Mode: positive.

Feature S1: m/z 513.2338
110.0714 12% (C5H8N3+); 116.0706 10% (C5H10NO2+); 120.0807 13%; 129.1023 12%; 136.0756 6% (C8H10NO+); 156.0767 8% (C6H10N3O2+); 166.0533 9%; 166.0864 9% (C9H12NO2+); 173.1286 34% (C8H17N2O2+); 175.0868 10% (C10H11N2O+); 175.1191 9% (C6H15N4O2+); 184.0759 4% (C12H10NO+); 197.1284 5% (C10H17N2O2+); 201.1235 28% (C9H17N2O3+); 203.1179 5% (C12H15N2O+); 211.1076 4% (C10H15N2O3+); 212.0920 4% (C10H14NO4+); 221.0923 22% (C11H13N2O3+); 231.1130 12% (C13H15N2O2+); 247.1110 5%; 249.1235 74% (C13H17N2O3+); 250.1272 7%; 251.1508 7% (C12H19N4O2+); 263.1389 7% (C14H19N2O3+); 267.1164 25% (C21H15+); 275.1063 6% (C19H15O2+); 284.1608 6% (C13H22N3O4+); 295.1114 23% (C22H15O+); 296.0953 9%; 298.1765 7% (C14H24N3O4+); 313.1218 100% (C22H17O2+); 314.1251 13%; 348.1581 10% (C20H23NNaO3+); 375.1548 5% (C19H23N2O6+); 468.2660 6%; 470.3088 8%
ID: Ion formula probably C24H34N4NaO7+. This ion alone may not settle the call. Retention 2.6 min.

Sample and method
Organism or sample type: Filimonas sp. YR581
MS platform: Q Exactive
This injection: medium: R2A; strain: Filimonas sp. YR581; method: C18 reverse phase, positive mode, Q Exactive; extract: methanol-water (1:1); material: culture supernatant
Title: Populus trees 153 microbial isolates
Keywords: Populus tree, Plant-microbiome
